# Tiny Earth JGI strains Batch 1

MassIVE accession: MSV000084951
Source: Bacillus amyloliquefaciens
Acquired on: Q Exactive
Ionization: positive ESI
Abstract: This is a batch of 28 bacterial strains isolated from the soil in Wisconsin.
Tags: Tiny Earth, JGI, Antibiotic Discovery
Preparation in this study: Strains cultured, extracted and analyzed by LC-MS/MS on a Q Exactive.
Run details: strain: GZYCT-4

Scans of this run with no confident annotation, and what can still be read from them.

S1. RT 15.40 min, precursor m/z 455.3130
strong (>30%): 84.045 [C4H6NO+] 86.097 [C5H12N+] 102.056 [C4H8NO2+] 212.201 [C13H26NO+] 342.229 [C18H32NO5+]
medium (5-30%): 108.853 131.973 140.961 195.175 [C13H23O+] 243.134 [C11H19N2O4+] 296.223 [C17H30NO3+] 314.233 [C17H32NO4+] 406.044
weak (<5%): 55.978
Call: Ion formula probably C24H43N2O6+.

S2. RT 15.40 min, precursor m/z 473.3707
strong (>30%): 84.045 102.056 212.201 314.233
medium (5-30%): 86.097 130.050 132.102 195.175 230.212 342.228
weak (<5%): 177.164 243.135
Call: By mass alone: 132.102 C6H14NO2+, 130.050 C5H8NO3+, 102.056 C4H8NO2+, 86.097 C5H12N+, 84.045 C4H6NO+. Tentative formulas, best first: C24H49N4O5+, score 0.42. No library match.

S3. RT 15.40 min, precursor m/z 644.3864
strong (>30%): 285.243 [C17H33O3+] 303.254 [C17H35O4+]
medium (5-30%): 57.071 [C4H9+] 69.071 [C5H9+] 71.086 [C5H11+] 81.071 [C6H9+] 83.086 [C6H11+] 85.029 [C4H5O2+] 85.102 [C6H13+] 95.086 [C7H11+] 97.102 [C7H13+] 109.102 [C8H13+] 111.117 [C8H15+] 123.117 [C9H15+] 127.040 [C6H7O3+] 137.133 [C10H17+] 145.050 [C6H9O4+] 193.195 [C14H25+] 211.206 [C14H27O+]
Call: Ion formula probably C29H58NO14+.

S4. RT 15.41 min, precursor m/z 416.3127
strong (>30%): 70.066 [C4H8N+] 159.077 [C6H11N2O3+] 381.276 [C21H37N2O4+ loss of H2O + NH3] 399.287 [C21H39N2O5+ loss of NH3]
medium (5-30%): 74.038 81.097 83.086 [C6H11+] 113.072 [C5H9N2O+] 115.087 [C5H11N2O+] 164.101 202.767 212.091 241.818 254.055
Call: Likely formula C21H41N3O5 ([M+H]+, ion C21H42N3O5+). Class: Carboxylic acids and derivatives.
Candidates for C21H41N3O5 [M+H]+, with the chance of each: CCCCCCCCCCCCC(O)CC(=O)NC(CCCNC(N)=O)C(=O)O (in silico), p=0.19 | other, p=0.81

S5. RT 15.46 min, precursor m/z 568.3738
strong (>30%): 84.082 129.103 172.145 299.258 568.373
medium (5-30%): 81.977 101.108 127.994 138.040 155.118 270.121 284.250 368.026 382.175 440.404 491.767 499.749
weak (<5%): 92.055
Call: By mass alone: 172.145 C8H18N3O+, 129.103 C6H13N2O+, 101.108 C5H13N2+, 84.082 C5H10N+. No confident formula. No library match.

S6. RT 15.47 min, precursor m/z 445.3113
strong (>30%): 445.312 [precursor]
medium (5-30%): 73.048 81.071 [C6H9+] 93.071 [C7H9+] 95.086 [C7H11+] 102.056 107.086 [C8H11+] 121.102 [C9H13+] 135.117 [C10H15+] 145.102 [C11H13+] 159.117 [C12H15+] 171.117 [C13H15+] 183.118 [C14H15+] 185.133 [C14H17+] 195.118 [C15H15+] 197.133 [C15H17+] 214.081 223.149 [C17H19+] 240.233 331.242 359.029 403.201
Call: Ion formula probably C31H41O2+.

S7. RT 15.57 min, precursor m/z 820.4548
strong (>30%): 85.029 [C4H5O2+] 145.050 [C6H9O4+] 299.259 [C18H35O3+] 317.269 [C18H37O4+]
medium (5-30%): 57.071 [C4H9+] 69.034 [C4H5O+] 69.071 [C5H9+] 81.071 [C6H9+] 83.086 [C6H11+] 95.086 [C7H11+] 97.029 [C5H5O2+] 97.102 [C7H13+] 109.102 [C8H13+] 111.117 [C8H15+] 123.117 [C9H15+] 125.133 [C9H17+] 127.040 [C6H7O3+] 163.061 [C6H11O5+]
weak (<5%): 207.211 [C15H27+]
Call: Ion formula probably C36H70NO19+.

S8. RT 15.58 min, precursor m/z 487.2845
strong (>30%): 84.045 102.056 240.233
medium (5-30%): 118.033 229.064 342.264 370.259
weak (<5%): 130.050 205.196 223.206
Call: Tentative formulas, best first: C24H43N2O6S+, score 0.54. Under C24H43N2O6S+: peaks explained: 370.259 C20H36NO5+, 342.264 C19H36NO4+, 240.233 C15H30NO+, 229.064 C9H13N2O3S+, 223.206 C15H27O+, 205.196 C15H25+, 130.050 C5H8NO3+, 118.033 C4H8NOS+, 102.056 C4H8NO2+, 84.045 C4H6NO+. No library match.

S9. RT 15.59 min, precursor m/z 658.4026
strong (>30%): 299.259 [C18H35O3+]
medium (5-30%): 57.071 [C4H9+] 69.071 [C5H9+] 71.086 [C5H11+] 81.071 [C6H9+] 83.086 [C6H11+] 85.029 [C4H5O2+] 95.086 [C7H11+] 97.029 [C5H5O2+] 97.102 [C7H13+] 109.102 [C8H13+] 111.117 [C8H15+] 123.117 [C9H15+] 127.039 [C6H7O3+] 137.133 [C10H17+] 145.050 [C6H9O4+] 243.232 [C15H31O2+] 317.269 [C18H37O4+]
weak (<5%): 85.102 [C6H13+] 207.211 [C15H27+]
Call: Ion formula probably C30H60NO14+.

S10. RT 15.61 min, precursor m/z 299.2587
strong (>30%): 57.071 [C4H9+] 299.259 [precursor]
medium (5-30%): 57.034 [C3H5O+] 67.055 [C5H7+] 69.071 [C5H9+] 71.086 [C5H11+] 81.071 [C6H9+] 83.086 [C6H11+] 85.102 [C6H13+] 95.086 [C7H11+] 97.102 [C7H13+] 109.102 [C8H13+] 111.117 [C8H15+] 123.117 [C9H15+] 243.232 [C15H31O2+ loss of C3H4O]
weak (<5%): 55.055 [C4H7+] 125.133 [C9H17+] 137.133 [C10H17+]
Call: Probably MG 15:0, C18H36O4, as [M+H-H2O]+.

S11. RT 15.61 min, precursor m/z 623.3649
strong (>30%): 85.029 [C4H5O2+] 97.029 [C5H5O2+] 127.039 [C6H7O3+] 145.050 [C6H9O4+] 299.259 [C18H35O3+]
medium (5-30%): 57.034 [C3H5O+] 57.071 [C4H9+] 69.034 [C4H5O+] 69.071 [C5H9+] 71.086 [C5H11+] 81.034 [C5H5O+] 81.071 [C6H9+] 95.086 [C7H11+] 97.102 [C7H13+] 99.045 [C5H7O2+] 109.029 [C6H5O2+] 109.102 [C8H13+] 111.118 [C8H15+] 123.117 [C9H15+] 183.066 [C9H11O4+] 201.076 [C9H13O5+] 443.302 [C24H43O7+]
Call: Ion formula probably C30H55O13+.

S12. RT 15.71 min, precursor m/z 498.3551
strong (>30%): 70.066 [C4H8N+] 215.140 [C10H19N2O3+]
medium (5-30%): 187.108 [C8H15N2O3+]
Call: Ion formula probably C26H48N3O6+.

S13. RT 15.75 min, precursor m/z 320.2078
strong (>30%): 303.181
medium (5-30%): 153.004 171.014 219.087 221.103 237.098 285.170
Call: Precursor loses NH3 to 303.181. Tentative formulas, best first: C15H30NO6+, score 0.85. Under C15H30NO6+: assigned ions: 303.181 C15H27O6+, 285.170 C15H25O5+, 221.103 C9H17O6+, 219.087 C9H15O6+. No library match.

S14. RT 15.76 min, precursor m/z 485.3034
strong (>30%): 361.215 [C23H30NaO2+] 485.304 [precursor]
medium (5-30%): 254.128 [C15H19NaO2+•]
weak (<5%): 361.092
Call: Ion formula probably C31H42NaO3+. Another ion of the same compound would help confirm this.

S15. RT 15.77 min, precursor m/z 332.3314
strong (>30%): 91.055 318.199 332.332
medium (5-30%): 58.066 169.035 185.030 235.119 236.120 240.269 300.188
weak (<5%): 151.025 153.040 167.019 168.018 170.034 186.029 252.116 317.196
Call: Composition C23H42N+; not identified further.
